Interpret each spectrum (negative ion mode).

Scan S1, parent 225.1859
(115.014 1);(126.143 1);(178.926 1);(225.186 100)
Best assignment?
The ion is C14H25O2-. Retention time: 561 s. CE 40.

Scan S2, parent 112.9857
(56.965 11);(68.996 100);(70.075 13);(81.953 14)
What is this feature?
Likely Trifluoroacetic acid, O=C(O)C(F)(F)F (C2HF3O2, [M-H]-). Class: Carboxylic acids and derivatives. This scan alone may not settle the call. Confidence 0.76. Retention time: 565 s. CE 40.
Peaks: 68.996 CF3- (loss of CO2)
Possible structures for C2HF3O2 [M-H]- (probability): 0.76 Trifluoroacetic acid, O=C(O)C(F)(F)F; 0.24 not listed

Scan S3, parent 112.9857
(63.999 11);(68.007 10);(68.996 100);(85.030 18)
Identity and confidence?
Tentatively Trifluoroacetic acid, O=C(O)C(F)(F)F (C2HF3O2, [M-H]-). Class: Carboxylic acids and derivatives. Confidence 0.52. Retention time: 569 s. CE 40.
Peaks: 68.996 CF3- (loss of CO2)
Possible structures for C2HF3O2 [M-H]- (probability): 0.52 Trifluoroacetic acid, O=C(O)C(F)(F)F; 0.11 2,2-difluoro-2-hydroxyacetyl fluoride, O=C(F)C(O)(F)F; 0.05 difluoromethyl carbonofluoridate, O=C(F)OC(F)F; 0.32 not listed

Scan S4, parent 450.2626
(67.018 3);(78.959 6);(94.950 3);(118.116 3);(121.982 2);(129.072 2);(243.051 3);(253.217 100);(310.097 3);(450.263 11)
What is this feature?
Probably LPE 16:1, C21H42NO7P, as [M-H]-. Confidence 0.80. Retention time: 570 s. CE 40.
Peaks: 78.959 O3P-; 253.217 C16H29O2-; 450.263 C21H41NO7P- precursor

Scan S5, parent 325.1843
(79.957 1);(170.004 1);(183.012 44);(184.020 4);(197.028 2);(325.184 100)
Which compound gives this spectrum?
Tentatively 4-dodecan-6-ylbenzenesulfonic acid, CCCCCCC(CCCCC)c1ccc(S(=O)(=O)O)cc1 or a related isomer (C18H30O3S, [M-H]-). Confidence 0.52. Retention time: 571 s. CE 40.
Peaks: 183.012 C8H7O3S-; 325.184 C18H29O3S- precursor
Possible structures for C18H30O3S [M-H]- (probability): 0.30 4-dodecan-3-ylbenzenesulfonic acid, CCCCCCCCCC(CC)c1ccc(S(=O)(=O)O)cc1; 0.09 4-dodecan-2-ylbenzenesulfonic acid, CCCCCCCCCCC(C)c1ccc(S(=O)(=O)O)cc1; 0.03 4-dodecan-6-ylbenzenesulfonic acid, CCCCCCC(CCCCC)c1ccc(S(=O)(=O)O)cc1; 0.03 4-(4,6,8-trimethylnonan-3-yl)benzenesulfonic acid, CCC(c1ccc(S(=O)(=O)O)cc1)C(C)CC(C)CC(C)C; 0.55 not listed

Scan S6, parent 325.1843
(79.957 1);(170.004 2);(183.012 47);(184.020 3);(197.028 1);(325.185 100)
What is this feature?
Tentatively 4-dodecan-6-ylbenzenesulfonic acid, CCCCCCC(CCCCC)c1ccc(S(=O)(=O)O)cc1 or a related isomer (C18H30O3S, [M-H]-). Class: Benzene and substituted derivatives. Confidence 0.52. Retention time: 574 s. CE 40.
Peaks: 183.012 C8H7O3S-; 325.185 C18H29O3S- precursor
Possible structures for C18H30O3S [M-H]- (probability): 0.30 4-dodecan-3-ylbenzenesulfonic acid, CCCCCCCCCC(CC)c1ccc(S(=O)(=O)O)cc1; 0.09 4-dodecan-2-ylbenzenesulfonic acid, CCCCCCCCCCC(C)c1ccc(S(=O)(=O)O)cc1; 0.03 4-dodecan-6-ylbenzenesulfonic acid, CCCCCCC(CCCCC)c1ccc(S(=O)(=O)O)cc1; 0.03 4-(4,6,8-trimethylnonan-3-yl)benzenesulfonic acid, CCC(c1ccc(S(=O)(=O)O)cc1)C(C)CC(C)CC(C)C; 0.55 not listed

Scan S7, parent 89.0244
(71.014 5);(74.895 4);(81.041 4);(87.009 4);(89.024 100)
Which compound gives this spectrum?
Ion C3H5O3-, likely [M-H]- of C3H6O3; structure open. Retention time: 576 s. CE 40.

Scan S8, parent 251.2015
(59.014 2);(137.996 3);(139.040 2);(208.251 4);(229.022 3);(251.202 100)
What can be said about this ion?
Best ion formula, uncertain: C16H27O2-. Retention time: 577 s. CE 40.

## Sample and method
Source: Mus musculus
Instrument: Thermo Q Exactive HF hybrid Orbitrap
Genotype: wild type
Material: brown adipose tissue
Treatment: cold exposure 4 C
Method: negative mode, BEH C18
Time: 2 days
Dataset: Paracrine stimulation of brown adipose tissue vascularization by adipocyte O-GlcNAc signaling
